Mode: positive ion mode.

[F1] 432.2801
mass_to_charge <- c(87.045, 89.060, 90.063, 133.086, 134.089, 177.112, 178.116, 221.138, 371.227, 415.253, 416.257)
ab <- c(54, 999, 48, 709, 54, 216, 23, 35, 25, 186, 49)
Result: [M+NH4]+ of C18H38O10, probably Nonaethylene glycol, OCCOCCOCCOCCOCCOCCOCCOCCOCCO. (p = 0.88). RT 2.1 min.
Candidates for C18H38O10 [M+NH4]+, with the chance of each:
  Nonaethylene glycol, OCCOCCOCCOCCOCCOCCOCCOCCOCCO 88%
  something else 12%
Annotated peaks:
  87.045 C4H7O2+
  89.060 C4H9O2+ (piece *CCOCCO)
  177.112 C8H17O4+ (piece *CCOCCOCCOCCO)
  415.253 C18H39O10+

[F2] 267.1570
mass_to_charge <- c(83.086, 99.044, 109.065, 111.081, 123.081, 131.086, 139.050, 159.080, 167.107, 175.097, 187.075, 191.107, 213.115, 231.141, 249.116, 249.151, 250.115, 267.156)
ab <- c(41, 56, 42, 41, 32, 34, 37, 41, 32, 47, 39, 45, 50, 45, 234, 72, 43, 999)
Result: Ion formula probably C13H24NaO4+. This scan alone may not settle the call. RT 2.3 min.

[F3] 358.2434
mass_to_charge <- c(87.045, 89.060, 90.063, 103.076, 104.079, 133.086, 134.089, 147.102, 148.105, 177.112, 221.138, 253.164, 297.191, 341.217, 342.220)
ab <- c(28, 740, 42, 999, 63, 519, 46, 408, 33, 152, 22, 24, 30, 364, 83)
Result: [M+NH4]+ of C15H32O8, probably COCCOCCOCCOCCOCCOCCOCCO. (p = 0.76). RT 2.2 min.
Candidates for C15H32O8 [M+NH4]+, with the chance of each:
  COCCOCCOCCOCCOCCOCCOCCO 76%
  something else 24%
Annotated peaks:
  89.060 C4H9O2+
  103.076 C5H11O2+ (piece *CCOCCOC)
  147.102 C7H15O3+ (piece *CCOCCOCCOC)
  177.112 C8H17O4+
  341.217 C15H33O8+

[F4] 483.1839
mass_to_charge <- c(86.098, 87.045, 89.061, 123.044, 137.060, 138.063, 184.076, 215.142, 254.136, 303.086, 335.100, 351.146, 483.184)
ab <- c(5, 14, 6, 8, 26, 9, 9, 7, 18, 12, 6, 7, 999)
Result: Low-mass fragments fit 123.044 C7H7O2+, 87.045 C4H7O2+. RT 2.2 min.

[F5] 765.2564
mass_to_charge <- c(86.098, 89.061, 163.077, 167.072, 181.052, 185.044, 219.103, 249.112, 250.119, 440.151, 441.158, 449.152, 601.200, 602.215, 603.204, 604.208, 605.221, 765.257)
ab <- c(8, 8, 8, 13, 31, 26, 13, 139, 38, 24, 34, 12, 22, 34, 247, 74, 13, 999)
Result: [M+Na]+ of C34H46O18; probably Eleutheroside E, COc1cc(C2OCC3C(c4cc(OC)c(OC5OC(CO)C(O)C(O)C5O)c(OC)c4)OCC23)cc(OC)c1OC1OC(CO)C(O)C(O)C1O or a near isomer. (p = 0.77). RT 2.3 min.
Candidates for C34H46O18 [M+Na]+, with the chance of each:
  Eleutheroside E, COc1cc(C2OCC3C(c4cc(OC)c(OC5OC(CO)C(O)C(O)C5O)c(OC)c4)OCC23)cc(OC)c1OC1OC(CO)C(O)C(O)C1O 77%
  something else 23%
Annotated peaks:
  185.044 C8H9O5+
  249.112 C14H17O4+
  441.158 C15H30NaO13+
  449.152 C15H29O15+
  601.200 C23H37O18+
  603.204 C28H36NaO13+
  605.221 C28H38NaO13+
  765.257 C34H46NaO18+ precursor

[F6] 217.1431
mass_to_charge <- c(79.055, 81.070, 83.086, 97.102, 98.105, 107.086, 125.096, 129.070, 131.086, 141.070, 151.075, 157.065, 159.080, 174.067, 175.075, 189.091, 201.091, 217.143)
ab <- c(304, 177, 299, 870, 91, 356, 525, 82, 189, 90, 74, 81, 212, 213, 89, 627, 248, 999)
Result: C11H21O4+; most likely C11H20O4 as [M+H]+. No structure assigned. (p = 0.81). RT 2.3 min.
Annotated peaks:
  79.055 C6H7+
  81.070 C6H9+
  83.086 C6H11+
  97.102 C7H13+
  107.086 C8H11+
  125.096 C8H13O+
  129.070 C10H9+
  131.086 C10H11+
  151.075 C9H11O2+
  217.143 C11H21O4+ precursor

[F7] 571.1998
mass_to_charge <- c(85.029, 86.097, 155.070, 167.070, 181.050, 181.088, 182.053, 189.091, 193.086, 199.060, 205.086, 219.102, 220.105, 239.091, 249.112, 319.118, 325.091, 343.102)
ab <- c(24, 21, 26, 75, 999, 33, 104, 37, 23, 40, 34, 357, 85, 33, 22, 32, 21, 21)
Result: C26H35O14+; most likely C26H34O14 as [M+H]+. No structure assigned. (p = 0.87). RT 2.3 min.
Annotated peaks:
  167.070 C9H11O3+
  181.050 C9H9O4+
  199.060 C9H11O5+
  219.102 C13H15O3+

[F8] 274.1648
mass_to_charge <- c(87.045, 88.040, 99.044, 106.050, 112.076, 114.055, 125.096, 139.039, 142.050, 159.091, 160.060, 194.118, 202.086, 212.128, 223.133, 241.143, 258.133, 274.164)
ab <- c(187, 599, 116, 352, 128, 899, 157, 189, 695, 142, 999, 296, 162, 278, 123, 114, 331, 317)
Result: C13H24NO5+; most likely C13H23NO5 as [M+H]+. No structure assigned. (p = 0.76). RT 2.1 min.
Annotated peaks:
  87.045 C4H7O2+
  88.040 C3H6NO2+
  99.044 C5H7O2+
  106.050 C3H8NO3+
  112.076 C6H10NO+
  114.055 C5H8NO2+
  125.096 C8H13O+
  139.039 C7H7O3+
  142.050 C6H8NO3+
  160.060 C6H10NO4+
  194.118 C11H16NO2+
  212.128 C11H18NO3+
  258.133 C12H20NO5+
  274.164 C13H24NO5+ precursor

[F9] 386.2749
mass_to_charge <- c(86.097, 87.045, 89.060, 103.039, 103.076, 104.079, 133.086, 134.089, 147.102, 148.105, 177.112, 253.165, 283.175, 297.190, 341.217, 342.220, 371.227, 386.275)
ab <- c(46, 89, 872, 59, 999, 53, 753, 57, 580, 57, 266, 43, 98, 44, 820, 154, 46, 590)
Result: Ion formula probably C17H40NO8+. (p = 0.59). RT 2.2 min.
Annotated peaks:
  87.045 C4H7O2+
  89.060 C4H9O2+
  103.039 C4H7O3+
  103.076 C5H11O2+
  147.102 C7H15O3+
  177.112 C8H17O4+
  253.165 C11H25O6+
  283.175 C12H27O7+
  297.190 C13H29O7+
  341.217 C15H33O8+
  386.275 C17H40NO8+ precursor

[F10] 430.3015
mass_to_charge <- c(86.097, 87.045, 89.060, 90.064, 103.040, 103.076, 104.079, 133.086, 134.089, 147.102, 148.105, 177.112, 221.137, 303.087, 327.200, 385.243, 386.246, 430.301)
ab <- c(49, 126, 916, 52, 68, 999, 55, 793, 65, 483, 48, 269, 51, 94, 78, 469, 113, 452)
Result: Low-mass fragments fit 147.102 C7H15O3+, 103.076 C5H11O2+, 103.040 C4H7O3+, 89.060 C4H9O2+, 87.045 C4H7O2+. Often a marker: 89.060 (polyethylene glycol unit); isomers are possible. RT 2.3 min.

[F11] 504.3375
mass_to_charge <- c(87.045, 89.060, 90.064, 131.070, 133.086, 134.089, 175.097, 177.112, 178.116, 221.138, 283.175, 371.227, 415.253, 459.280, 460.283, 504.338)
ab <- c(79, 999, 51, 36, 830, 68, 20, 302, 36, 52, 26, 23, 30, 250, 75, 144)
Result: Tentatively CCOCCOCCOCCOCCOCCOCCOCCOCCOCCOCCO (C22H46O11, [M+NH4]+). (p = 0.64). RT 2.3 min.
Candidates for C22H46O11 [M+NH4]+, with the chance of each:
  CCOCCOCCOCCOCCOCCOCCOCCOCCOCCOCCO 64%
  OCCOCCOCCOCCOCCCCOCCOCCOCCOCCOCCO 3%
  something else 33%
Annotated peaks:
  87.045 C4H7O2+
  89.060 C4H9O2+
  177.112 C8H17O4+
  221.138 C10H21O5+
  459.280 C20H43O11+
  504.338 C22H50NO11+ precursor

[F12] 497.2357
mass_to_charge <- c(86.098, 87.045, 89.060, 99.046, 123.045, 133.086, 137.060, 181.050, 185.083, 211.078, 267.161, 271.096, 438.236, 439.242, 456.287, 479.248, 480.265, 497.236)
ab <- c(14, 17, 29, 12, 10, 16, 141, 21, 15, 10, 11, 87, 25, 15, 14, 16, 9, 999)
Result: Low-mass fragments fit 89.060 C4H9O2+, 87.045 C4H7O2+. Often a marker: 89.060 (polyethylene glycol unit); isomers are possible. RT 2.3 min.

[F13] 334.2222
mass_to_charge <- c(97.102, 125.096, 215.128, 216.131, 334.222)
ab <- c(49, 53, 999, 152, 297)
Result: Ion formula probably C16H32NO6+. This scan alone may not settle the call. (p = 0.84). RT 2.3 min.
Annotated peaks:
  97.102 C7H13+
  125.096 C8H13O+
  215.128 C11H19O4+
  334.222 C16H32NO6+ precursor

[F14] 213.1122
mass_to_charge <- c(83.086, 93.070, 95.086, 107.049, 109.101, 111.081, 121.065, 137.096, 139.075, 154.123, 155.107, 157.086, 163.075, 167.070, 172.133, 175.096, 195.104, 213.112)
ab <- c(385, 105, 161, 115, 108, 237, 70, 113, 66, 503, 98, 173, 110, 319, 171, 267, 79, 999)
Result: Ion formula C11H17O4+; adduct and structure open. (p = 0.98). RT 2.3 min.
Candidates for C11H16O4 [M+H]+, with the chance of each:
  8-oxo-8-prop-2-ynoxyoctanoic acid, C#CCOC(=O)CCCCCCC(=O)O 20%
  something else 80%
Annotated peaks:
  83.086 C6H11+
  93.070 C7H9+
  95.086 C7H11+
  107.049 C7H7O+
  109.101 C8H13+
  111.081 C7H11O+
  121.065 C8H9O+
  137.096 C9H13O+
  139.075 C8H11O2+
  155.107 C9H15O2+
  157.086 C8H13O3+
  163.075 C10H11O2+
  167.070 C9H11O3+
  175.096 C8H15O4+
  213.112 C11H17O4+ precursor

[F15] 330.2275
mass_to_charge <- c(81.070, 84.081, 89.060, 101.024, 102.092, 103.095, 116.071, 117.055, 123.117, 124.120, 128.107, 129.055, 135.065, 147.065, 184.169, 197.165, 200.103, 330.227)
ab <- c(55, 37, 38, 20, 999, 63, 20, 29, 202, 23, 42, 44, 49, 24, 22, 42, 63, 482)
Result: C17H32NO5+; most likely C17H31NO5 as [M+H]+. No structure assigned. (p = 0.90). RT 2.2 min.
Candidates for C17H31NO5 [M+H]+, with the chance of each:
  CCOC(=O)CCC(=O)OC1CC(C)(C)N(CCO)C(C)(C)C1 (in silico) 20%
  CCOC(=O)CCC(=O)OC(C)N1C(C)(C)CC(O)CC1(C)C 3%
  something else 77%
Annotated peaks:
  81.070 C6H9+
  102.092 C5H12NO+
  123.117 C9H15+
  128.107 C7H14NO+
  129.055 C6H9O3+
  135.065 C5H11O4+
  330.227 C17H32NO5+ precursor

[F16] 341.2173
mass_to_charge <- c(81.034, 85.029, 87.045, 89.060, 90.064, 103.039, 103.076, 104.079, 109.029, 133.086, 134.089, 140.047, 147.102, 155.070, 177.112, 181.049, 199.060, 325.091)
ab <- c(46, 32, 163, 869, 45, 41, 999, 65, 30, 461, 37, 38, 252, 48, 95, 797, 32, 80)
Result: Tentatively COCCOCCOCCOCCOCCOCCOCCO (C15H32O8, [M+H]+). This scan alone may not settle the call. (p = 0.64). RT 2.2 min.
Candidates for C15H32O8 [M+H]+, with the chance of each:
  COCCOCCOCCOCCOCCOCCOCCO 64%
  something else 36%
Annotated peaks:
  81.034 C5H5O+
  87.045 C4H7O2+
  89.060 C4H9O2+
  103.039 C4H7O3+
  103.076 C5H11O2+
  147.102 C7H15O3+
  155.070 C8H11O3+
  177.112 C8H17O4+

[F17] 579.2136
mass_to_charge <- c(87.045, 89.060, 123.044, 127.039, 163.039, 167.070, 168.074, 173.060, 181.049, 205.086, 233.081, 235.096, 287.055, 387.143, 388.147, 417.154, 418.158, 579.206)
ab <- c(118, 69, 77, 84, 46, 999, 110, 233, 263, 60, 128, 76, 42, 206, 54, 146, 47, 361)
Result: Low-mass fragments fit 127.039 C6H7O3+, 123.044 C7H7O2+, 89.060 C4H9O2+, 87.045 C4H7O2+. RT 2.3 min.

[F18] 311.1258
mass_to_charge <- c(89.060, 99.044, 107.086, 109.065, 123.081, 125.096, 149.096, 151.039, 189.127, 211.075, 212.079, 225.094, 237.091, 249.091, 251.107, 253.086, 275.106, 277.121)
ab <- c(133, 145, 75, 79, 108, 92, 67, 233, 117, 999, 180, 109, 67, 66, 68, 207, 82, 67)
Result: Low-mass fragments fit 149.096 C10H13O+, 125.096 C8H13O+, 123.081 C8H11O+, 109.065 C7H9O+, 107.086 C8H11+, 99.044 C5H7O2+, 89.060 C4H9O2+. RT 2.2 min.

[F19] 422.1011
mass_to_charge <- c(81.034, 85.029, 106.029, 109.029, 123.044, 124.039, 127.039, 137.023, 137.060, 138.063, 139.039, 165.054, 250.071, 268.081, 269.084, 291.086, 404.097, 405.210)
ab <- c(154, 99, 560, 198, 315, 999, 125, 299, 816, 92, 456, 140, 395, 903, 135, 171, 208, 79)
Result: Ranked ion formulas (unconfirmed): C18H20N3O7S+ (score 0.76, explains 93%). Top candidate: [M+H]+ of C18H19N3O7S. Assuming C18H20N3O7S+: fragment formulas: 291.086 C15H15O6+, 268.081 C12H14NO6+, 250.071 C12H12NO5+, 165.054 C9H9O3+, 139.039 C7H7O3+, 137.060 C8H9O2+, 137.023 C7H5O3+, 127.039 C6H7O3+, 124.039 C6H6NO2+, 123.044 C7H7O2+, 109.029 C6H5O2+, 106.029 C6H4NO+, 85.029 C4H5O2+, 81.034 C5H5O+. RT 2.2 min.

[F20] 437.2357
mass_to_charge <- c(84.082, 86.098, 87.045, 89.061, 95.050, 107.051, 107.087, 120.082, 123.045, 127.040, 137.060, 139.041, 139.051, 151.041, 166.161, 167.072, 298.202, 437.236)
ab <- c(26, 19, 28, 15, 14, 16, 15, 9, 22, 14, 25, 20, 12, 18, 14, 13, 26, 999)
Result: Low-mass fragments fit 139.051 C6H7N2O2+, 120.082 C8H10N+, 87.045 C4H7O2+. Often a marker: 120.082 (phenylalanine immonium); isomers are possible. RT 2.2 min.

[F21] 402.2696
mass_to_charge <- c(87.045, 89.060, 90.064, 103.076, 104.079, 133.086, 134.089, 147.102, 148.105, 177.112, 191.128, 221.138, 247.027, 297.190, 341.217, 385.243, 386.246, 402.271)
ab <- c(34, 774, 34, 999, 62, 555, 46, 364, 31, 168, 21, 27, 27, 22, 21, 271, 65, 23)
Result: [M+NH4]+ of C17H36O9, probably COCCOCCOCCOCCOCCOCCOCCOCCO. Class: Organooxygen compounds. (p = 0.77). RT 2.3 min.
Candidates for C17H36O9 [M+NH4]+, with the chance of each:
  COCCOCCOCCOCCOCCOCCOCCOCCO 77%
  something else 23%
Annotated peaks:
  89.060 C4H9O2+
  103.076 C5H11O2+ (piece *CCOCCOC)
  147.102 C7H15O3+ (piece *CCOCCOCCOC)
  177.112 C8H17O4+
  385.243 C17H37O9+
  402.271 C17H40NO9+ precursor

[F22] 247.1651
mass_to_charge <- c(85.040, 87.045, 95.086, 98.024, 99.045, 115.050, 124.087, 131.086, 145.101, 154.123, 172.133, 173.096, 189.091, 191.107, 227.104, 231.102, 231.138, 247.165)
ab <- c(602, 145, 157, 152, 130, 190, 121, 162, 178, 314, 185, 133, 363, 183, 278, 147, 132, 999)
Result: Mass differences fit C2H5NO2 to 172.133. Low-mass fragments fit 124.087 C6H10N3+, 115.050 C4H7N2O2+, 99.045 C5H7O2+, 95.086 C7H11+, 87.045 C4H7O2+, 85.040 C3H5N2O+. RT 2.2 min.

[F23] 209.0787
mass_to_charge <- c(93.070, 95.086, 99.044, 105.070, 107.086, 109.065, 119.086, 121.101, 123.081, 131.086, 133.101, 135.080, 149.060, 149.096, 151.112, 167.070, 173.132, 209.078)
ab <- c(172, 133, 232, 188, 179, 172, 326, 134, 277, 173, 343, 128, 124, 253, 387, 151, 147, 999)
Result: Low-mass fragments fit 123.081 C8H11O+, 109.065 C7H9O+, 107.086 C8H11+, 99.044 C5H7O2+, 95.086 C7H11+, 93.070 C7H9+. RT 2.1 min.

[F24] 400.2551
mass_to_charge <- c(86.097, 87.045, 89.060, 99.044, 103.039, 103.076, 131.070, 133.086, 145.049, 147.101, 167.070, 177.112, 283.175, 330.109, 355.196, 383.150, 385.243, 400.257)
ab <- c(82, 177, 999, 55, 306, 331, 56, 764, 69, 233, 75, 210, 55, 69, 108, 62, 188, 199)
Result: Ion formula probably C17H38NO9+. This scan alone may not settle the call. (p = 0.68). RT 2.2 min.
Candidates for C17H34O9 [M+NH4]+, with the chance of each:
  CCOC(=O)CCOCCOCCOCCOCCOCCOCCO 15%
  OCCOCCOCCOCCOCCOCCOCCOCC1CO1 7%
  something else 78%
Annotated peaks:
  87.045 C4H7O2+
  89.060 C4H9O2+
  99.044 C5H7O2+
  103.039 C4H7O3+
  103.076 C5H11O2+
  131.070 C6H11O3+
  145.049 C6H9O4+
  147.101 C7H15O3+
  167.070 C9H11O3+
  177.112 C8H17O4+
  283.175 C12H27O7+
  355.196 C15H31O9+
  400.257 C17H38NO9+ precursor

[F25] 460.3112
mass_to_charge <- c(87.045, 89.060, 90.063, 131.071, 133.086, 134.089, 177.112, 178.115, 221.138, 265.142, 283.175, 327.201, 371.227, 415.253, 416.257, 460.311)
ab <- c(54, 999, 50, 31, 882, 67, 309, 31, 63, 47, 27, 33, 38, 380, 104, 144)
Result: Tentatively PEG-10EO, CCOCCOCCOCCOCCOCCOCCOCCOCCOCCO (C20H42O10, [M+NH4]+). (p = 0.55). RT 2.1 min.
Candidates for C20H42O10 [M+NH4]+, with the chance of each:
  PEG-10EO, CCOCCOCCOCCOCCOCCOCCOCCOCCOCCO 55%
  something else 45%
Annotated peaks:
  87.045 C4H7O2+
  89.060 C4H9O2+
  177.112 C8H17O4+
  221.138 C10H21O5+
  415.253 C18H39O10+
  460.311 C20H46NO10+ precursor

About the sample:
MS platform: Q Exactive
Study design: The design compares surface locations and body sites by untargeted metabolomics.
Run type: blank
Study: MS Human habitat Group 3
Tags: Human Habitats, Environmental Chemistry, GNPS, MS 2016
